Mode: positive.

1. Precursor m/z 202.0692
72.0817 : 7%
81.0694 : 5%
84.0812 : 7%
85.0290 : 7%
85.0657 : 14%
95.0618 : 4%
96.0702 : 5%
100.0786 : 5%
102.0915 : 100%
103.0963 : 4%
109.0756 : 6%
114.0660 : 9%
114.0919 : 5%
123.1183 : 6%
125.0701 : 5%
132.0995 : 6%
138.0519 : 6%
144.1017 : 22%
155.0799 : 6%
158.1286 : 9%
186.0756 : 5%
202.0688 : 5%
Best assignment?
Assigned ions: 85.0657 C5H9O+, 72.0817 C4H10N+. Ion formula probably C6H13NNaO5+. Confidence 0.66. RT 0.3 min.
Possible structures for C6H13NO5 [M+Na]+ (probability): 0.26 2-amino-3,4,5,6-tetrahydroxyhexanal, NC(C=O)C(O)C(O)C(O)CO; 0.74 something else

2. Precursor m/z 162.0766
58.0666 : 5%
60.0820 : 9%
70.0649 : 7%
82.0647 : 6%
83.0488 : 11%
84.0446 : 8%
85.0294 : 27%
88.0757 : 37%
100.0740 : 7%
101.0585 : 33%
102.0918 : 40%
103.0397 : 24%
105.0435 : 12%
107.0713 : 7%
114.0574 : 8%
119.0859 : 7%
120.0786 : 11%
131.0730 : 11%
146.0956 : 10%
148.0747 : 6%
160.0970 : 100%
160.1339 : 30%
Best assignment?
Mass differences fit C2H2O3 to 88.0757. Peaks explained: 101.0585 C5H9O2+, 88.0757 C4H10NO+, 85.0294 C4H5O2+. Ion formula probably C6H12NO4+. Confidence 0.65. RT 0.3 min.

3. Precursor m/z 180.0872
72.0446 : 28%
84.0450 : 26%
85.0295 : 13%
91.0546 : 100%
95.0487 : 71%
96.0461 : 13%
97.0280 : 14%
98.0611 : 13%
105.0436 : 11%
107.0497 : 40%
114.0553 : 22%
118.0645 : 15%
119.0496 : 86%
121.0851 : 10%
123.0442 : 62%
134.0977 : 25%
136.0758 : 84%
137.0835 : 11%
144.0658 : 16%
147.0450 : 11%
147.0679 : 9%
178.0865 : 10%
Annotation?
Mass differences fit 2 H2O to 144.0658. Main product ions: 84.0450 C4H6NO+, 72.0446 C3H6NO+. Likely formula C6H13NO5 ([M+H]+, ion C6H14NO5+). Some main peaks are unassigned, so the spectrum may be mixed. RT 0.3 min.

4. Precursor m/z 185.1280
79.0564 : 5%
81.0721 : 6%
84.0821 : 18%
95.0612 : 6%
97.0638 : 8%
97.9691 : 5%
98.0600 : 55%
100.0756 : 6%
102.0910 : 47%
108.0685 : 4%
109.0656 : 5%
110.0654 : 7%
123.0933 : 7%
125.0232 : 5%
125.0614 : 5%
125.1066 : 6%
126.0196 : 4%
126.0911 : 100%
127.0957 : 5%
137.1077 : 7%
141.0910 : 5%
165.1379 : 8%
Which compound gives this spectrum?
Tentatively N-[3-(2-oxopyrrolidin-1-yl)propyl]acetamide, CC(=O)NCCCN1CCCC1=O (C9H16N2O2, [M+H]+). Confidence 0.50. RT 0.7 min.
Possible structures for C9H16N2O2 [M+H]+ (probability): 0.50 N-[3-(2-oxopyrrolidin-1-yl)propyl]acetamide, CC(=O)NCCCN1CCCC1=O; 0.50 something else

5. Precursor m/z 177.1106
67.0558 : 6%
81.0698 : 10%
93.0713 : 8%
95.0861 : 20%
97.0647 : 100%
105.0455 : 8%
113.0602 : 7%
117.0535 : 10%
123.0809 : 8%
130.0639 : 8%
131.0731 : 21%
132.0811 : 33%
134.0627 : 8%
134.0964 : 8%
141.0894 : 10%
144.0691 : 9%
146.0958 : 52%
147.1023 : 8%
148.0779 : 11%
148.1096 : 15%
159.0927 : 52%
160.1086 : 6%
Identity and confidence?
Ion formula probably C8H17O4+. This scan alone may not settle the call. Some main peaks are unassigned, so the spectrum may be mixed. RT 0.7 min.

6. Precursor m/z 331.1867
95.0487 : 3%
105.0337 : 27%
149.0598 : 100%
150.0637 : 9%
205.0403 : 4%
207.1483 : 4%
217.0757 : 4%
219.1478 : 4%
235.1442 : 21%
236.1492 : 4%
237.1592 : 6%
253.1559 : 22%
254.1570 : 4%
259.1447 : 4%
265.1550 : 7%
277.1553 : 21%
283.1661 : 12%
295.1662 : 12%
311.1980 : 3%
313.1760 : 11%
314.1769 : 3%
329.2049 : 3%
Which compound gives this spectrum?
Mass differences fit H2O to 313.1760, 2 H2O to 295.1662, 3 H2O to 277.1553. Formula candidates: C15H27N2O6+ (score 0.58, explains 91%). The first would be C15H26N2O6 as [M+H]+. RT 1.1 min.

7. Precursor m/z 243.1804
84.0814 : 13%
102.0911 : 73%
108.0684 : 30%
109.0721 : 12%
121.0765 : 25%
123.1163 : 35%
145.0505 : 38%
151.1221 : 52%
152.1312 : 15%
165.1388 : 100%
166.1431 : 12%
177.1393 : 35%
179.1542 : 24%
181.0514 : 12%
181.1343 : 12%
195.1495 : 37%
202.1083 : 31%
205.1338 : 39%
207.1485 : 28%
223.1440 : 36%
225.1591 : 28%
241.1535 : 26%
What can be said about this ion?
By mass alone: 165.1388 C10H17N2+, 84.0814 C5H10N+. RT 1.2 min.

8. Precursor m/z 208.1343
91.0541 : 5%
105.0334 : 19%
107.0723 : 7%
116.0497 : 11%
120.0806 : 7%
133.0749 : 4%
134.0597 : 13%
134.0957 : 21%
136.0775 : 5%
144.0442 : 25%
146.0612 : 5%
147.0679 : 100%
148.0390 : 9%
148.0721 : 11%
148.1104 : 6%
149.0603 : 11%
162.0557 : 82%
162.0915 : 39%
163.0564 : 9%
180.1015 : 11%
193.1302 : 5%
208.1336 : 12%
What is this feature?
Mass differences fit C2H4 to 180.1015, C2H6O to 162.0915, C3H9N to 149.0603. Ion formula probably C12H18NO2+. Confidence 0.85. RT 1.4 min.

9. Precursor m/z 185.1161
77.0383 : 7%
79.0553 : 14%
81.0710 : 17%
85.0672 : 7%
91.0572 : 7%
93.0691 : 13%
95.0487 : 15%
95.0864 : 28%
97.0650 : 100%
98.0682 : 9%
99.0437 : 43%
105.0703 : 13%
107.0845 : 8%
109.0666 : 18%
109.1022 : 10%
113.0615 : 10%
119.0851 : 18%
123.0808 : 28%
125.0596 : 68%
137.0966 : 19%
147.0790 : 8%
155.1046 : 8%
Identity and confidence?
Ion formula probably C10H17O3+. Confidence 0.53. RT 1.5 min.

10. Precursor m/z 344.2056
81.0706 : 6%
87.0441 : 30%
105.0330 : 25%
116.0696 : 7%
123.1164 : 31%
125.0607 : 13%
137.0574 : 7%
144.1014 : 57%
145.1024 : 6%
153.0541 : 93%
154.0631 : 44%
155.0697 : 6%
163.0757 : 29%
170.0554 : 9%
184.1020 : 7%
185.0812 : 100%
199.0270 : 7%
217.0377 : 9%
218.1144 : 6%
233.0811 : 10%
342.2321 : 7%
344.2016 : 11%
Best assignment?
By mass alone: 116.0696 C5H10NO2+, 87.0441 C4H7O2+, 81.0706 C6H9+. RT 2.0 min.

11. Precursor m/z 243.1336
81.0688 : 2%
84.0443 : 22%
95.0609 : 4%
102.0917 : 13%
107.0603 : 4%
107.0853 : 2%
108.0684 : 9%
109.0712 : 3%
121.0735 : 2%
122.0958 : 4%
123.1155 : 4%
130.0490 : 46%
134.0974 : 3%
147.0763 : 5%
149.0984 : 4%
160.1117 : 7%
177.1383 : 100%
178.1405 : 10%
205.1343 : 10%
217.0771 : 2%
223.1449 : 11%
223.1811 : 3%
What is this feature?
Ion formula probably C11H19N2O4+. RT 2.0 min.

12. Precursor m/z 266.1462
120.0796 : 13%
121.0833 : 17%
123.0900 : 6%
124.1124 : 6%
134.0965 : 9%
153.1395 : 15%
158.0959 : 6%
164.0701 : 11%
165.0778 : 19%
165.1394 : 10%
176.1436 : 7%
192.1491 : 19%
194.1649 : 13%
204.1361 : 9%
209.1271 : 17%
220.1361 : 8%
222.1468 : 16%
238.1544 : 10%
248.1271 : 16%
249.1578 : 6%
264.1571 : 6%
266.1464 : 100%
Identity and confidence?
By mass alone: 165.1394 C10H17N2+, 153.1395 C9H17N2+, 124.1124 C8H14N+. RT 2.2 min.

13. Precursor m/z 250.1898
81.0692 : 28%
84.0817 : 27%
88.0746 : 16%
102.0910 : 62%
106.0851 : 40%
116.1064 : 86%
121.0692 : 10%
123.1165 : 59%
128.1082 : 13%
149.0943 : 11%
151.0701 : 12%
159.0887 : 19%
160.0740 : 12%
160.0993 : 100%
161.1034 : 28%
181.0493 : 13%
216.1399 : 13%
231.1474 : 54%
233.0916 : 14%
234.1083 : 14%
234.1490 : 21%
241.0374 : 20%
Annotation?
By mass alone: 128.1082 C7H14NO+, 88.0746 C4H10NO+, 84.0817 C5H10N+. Often a marker: 84.0817 (lysine or pipecolate immonium); isomers are possible. RT 2.6 min.

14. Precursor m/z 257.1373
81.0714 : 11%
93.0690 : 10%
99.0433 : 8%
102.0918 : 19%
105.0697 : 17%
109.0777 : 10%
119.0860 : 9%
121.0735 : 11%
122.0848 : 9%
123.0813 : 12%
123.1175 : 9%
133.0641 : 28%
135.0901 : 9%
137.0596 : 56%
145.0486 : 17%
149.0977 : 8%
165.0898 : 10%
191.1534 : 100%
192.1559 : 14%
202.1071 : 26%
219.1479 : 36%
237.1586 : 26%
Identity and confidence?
Composition C13H21O5+; not identified further. This scan alone may not settle the call. Some main peaks are unassigned, so the spectrum may be mixed. RT 2.6 min.

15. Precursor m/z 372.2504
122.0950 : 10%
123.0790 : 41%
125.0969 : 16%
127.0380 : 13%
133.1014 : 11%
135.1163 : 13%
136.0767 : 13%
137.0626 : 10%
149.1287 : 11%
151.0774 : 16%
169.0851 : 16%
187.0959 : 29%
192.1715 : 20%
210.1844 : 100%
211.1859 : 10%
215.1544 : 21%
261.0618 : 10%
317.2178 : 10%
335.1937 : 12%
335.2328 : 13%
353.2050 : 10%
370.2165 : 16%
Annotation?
Unassigned. RT 2.6 min.

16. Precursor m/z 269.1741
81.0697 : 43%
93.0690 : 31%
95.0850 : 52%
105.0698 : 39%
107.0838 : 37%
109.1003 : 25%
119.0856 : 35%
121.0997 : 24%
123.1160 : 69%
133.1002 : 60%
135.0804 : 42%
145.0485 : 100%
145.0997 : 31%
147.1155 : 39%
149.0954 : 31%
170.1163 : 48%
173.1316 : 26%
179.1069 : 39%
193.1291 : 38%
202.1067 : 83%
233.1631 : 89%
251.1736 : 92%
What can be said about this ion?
Mass differences fit C6H10O4 to 123.1160. RT 2.7 min.

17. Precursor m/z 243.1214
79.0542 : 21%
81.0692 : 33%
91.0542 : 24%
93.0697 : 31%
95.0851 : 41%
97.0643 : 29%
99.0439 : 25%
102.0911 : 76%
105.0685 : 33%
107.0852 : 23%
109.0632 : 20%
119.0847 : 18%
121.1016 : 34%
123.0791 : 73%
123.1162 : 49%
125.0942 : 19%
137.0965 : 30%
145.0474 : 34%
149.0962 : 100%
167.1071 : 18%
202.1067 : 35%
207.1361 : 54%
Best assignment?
Mass differences fit C6H10O4 to 97.0643, C6H10O5 to 81.0692. By mass alone: 121.1016 C9H13+. RT 2.7 min.

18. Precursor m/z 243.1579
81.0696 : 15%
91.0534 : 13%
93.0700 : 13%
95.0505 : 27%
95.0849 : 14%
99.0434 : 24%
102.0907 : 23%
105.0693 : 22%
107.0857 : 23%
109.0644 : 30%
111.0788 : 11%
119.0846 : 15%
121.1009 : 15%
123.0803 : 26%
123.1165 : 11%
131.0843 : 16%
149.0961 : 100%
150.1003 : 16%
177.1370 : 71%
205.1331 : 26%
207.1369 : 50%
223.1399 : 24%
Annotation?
Mass differences fit 2 H2O to 207.1369. By mass alone: 95.0505 C6H7O+. RT 2.8 min.

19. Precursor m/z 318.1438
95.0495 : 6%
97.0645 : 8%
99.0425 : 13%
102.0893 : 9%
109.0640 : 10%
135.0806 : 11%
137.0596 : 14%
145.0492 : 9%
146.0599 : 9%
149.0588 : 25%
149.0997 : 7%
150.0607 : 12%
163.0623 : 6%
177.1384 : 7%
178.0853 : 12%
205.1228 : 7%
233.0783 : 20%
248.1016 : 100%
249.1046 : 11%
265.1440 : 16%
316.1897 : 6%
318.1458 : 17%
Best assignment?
Likely formula C16H19N3O4 ([M+H]+, ion C16H20N3O4+). This scan alone may not settle the call. Confidence 0.81. RT 2.8 min.

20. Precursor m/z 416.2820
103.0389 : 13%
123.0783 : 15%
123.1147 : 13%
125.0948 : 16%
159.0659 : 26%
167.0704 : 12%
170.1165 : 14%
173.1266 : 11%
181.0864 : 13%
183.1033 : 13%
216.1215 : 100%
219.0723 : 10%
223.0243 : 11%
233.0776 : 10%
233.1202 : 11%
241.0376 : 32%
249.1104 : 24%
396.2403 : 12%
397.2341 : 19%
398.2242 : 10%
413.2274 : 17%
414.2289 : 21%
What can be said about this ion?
Ion formula probably C18H42NO9+. This scan alone may not settle the call. Confidence 0.59. RT 2.9 min.

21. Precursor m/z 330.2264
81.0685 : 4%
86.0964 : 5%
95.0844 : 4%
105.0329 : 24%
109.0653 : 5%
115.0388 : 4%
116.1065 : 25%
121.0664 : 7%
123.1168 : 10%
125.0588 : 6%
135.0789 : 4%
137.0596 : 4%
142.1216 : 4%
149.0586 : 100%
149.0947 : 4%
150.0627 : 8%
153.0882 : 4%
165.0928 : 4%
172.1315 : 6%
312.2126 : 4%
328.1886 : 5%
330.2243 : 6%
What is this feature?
Ion formula probably C17H32NO5+. This scan alone may not settle the call. Confidence 0.85. RT 2.9 min.

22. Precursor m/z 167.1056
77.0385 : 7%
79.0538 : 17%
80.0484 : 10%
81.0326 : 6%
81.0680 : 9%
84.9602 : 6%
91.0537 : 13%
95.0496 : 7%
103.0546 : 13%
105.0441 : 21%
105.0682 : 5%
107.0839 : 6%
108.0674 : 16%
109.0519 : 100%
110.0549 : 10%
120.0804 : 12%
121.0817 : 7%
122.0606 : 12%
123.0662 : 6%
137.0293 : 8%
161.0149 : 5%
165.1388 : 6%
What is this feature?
Unknown. RT 3.0 min.

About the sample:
Sample origin: Homo sapiens
Instrument: impact
Clinical group: healthy
Extract: methanol-water (1:1)
Method: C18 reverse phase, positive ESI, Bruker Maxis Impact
Material: feces
Dataset: SEED Grants - - Fecal
Keywords: GNPS, SEED Grants, Metabolomics, Fecal
